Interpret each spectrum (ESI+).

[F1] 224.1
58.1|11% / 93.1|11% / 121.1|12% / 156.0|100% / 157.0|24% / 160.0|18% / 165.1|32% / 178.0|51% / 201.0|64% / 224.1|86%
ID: Ion formula probably C12H18NO3+. RT 6.5 min.

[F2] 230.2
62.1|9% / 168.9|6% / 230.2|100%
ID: Likely formula C14H31NO ([M+H]+, ion C14H32NO+). A better scan would help confirm this. RT 6.8 min.

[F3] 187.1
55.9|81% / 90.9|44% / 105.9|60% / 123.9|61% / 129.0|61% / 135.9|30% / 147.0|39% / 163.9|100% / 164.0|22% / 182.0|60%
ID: Likely inorganic or metal-containing ion. RT 7.5 min.

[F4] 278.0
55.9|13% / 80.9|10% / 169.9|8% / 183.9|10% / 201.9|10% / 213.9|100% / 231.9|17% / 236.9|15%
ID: Likely inorganic or metal-containing ion. RT 10.0 min.

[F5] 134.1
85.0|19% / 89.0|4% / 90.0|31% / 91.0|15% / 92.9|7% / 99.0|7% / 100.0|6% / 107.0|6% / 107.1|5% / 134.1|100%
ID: Ion formula probably C7H8N3+. The call may need more than this one scan. RT 10.3 min.

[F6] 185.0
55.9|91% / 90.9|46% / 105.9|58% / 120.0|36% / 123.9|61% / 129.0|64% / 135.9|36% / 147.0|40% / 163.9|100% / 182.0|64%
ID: Likely inorganic or metal-containing ion. RT 12.9 min.

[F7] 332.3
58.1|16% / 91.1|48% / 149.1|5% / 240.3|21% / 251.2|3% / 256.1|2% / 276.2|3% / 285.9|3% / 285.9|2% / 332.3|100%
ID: [M]+ of C23H42N; probably Benzyl-dimethyl-tetradecylammonium, CCCCCCCCCCCCCC[N+](C)(C)Cc1ccccc1 or a near isomer. Class: Benzene and substituted derivatives. A better scan would help confirm this. RT 13.0 min.
Possible structures for C23H42N [M]+ (probability): Benzyl-dimethyl-tetradecylammonium, CCCCCCCCCCCCCC[N+](C)(C)Cc1ccccc1, p=85% | not listed, p=15%

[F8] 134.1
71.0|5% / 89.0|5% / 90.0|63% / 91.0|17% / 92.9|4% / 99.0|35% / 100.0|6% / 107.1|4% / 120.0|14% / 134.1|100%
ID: Ion formula probably C7H8N3+. The call may need more than this one scan. RT 13.8 min.

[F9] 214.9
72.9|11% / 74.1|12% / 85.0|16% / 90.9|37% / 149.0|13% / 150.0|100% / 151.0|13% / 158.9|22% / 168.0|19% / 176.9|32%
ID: Likely inorganic or metal-containing ion. RT 14.0 min.

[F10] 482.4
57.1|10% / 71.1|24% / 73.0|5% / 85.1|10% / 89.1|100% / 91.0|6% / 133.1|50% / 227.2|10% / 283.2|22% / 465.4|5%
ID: Likely formula C25H52O7 ([M+NH4]+, ion C25H56NO7+). Class: Organooxygen compounds. RT 14.5 min.
Possible structures for C25H52O7 [M+NH4]+ (probability): CCCCCCCCCCCCCOCCOCCOCCOCCOCCOCCO, p=28% | CCCCCCCCCCCC(C)OCCOCCOCCOCCOCCOCCO (in silico), p=6% | not listed, p=66%

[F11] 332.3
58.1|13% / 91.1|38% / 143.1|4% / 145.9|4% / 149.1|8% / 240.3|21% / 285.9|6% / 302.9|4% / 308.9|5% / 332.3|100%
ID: [M]+ of C23H42N; probably Benzyl-dimethyl-tetradecylammonium, CCCCCCCCCCCCCC[N+](C)(C)Cc1ccccc1 or a near isomer. A better scan would help confirm this. RT 15.2 min.
Possible structures for C23H42N [M]+ (probability): Benzyl-dimethyl-tetradecylammonium, CCCCCCCCCCCCCC[N+](C)(C)Cc1ccccc1, p=80% | not listed, p=20%

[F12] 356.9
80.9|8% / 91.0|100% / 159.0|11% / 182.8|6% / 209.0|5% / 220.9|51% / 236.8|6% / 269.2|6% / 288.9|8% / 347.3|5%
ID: Likely inorganic or metal-containing ion. RT 15.9 min.

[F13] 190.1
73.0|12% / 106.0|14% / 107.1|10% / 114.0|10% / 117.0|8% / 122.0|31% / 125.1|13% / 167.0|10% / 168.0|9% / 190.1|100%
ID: Ion formula probably C10H12N3O+. The call may need more than this one scan. RT 16.3 min.

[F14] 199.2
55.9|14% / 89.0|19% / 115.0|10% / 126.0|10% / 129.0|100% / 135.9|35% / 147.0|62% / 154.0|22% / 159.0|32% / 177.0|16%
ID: Likely inorganic or metal-containing ion. RT 16.6 min.

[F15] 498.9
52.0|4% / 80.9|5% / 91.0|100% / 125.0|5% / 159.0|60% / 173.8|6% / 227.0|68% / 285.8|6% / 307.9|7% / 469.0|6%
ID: Reads as salt cluster ion (C7H3O10F6Na6+). RT 17.8 min.

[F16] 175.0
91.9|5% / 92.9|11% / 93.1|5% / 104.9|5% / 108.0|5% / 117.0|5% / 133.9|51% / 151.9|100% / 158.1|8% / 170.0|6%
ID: Likely inorganic or metal-containing ion. RT 18.8 min.

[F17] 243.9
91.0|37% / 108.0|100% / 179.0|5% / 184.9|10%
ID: Likely inorganic or metal-containing ion. RT 19.3 min.

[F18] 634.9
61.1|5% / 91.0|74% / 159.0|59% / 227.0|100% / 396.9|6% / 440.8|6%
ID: Likely inorganic or metal-containing ion. RT 19.5 min.

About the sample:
Mass spectrometer: Q-Exactive plus
Run type: blank
Title: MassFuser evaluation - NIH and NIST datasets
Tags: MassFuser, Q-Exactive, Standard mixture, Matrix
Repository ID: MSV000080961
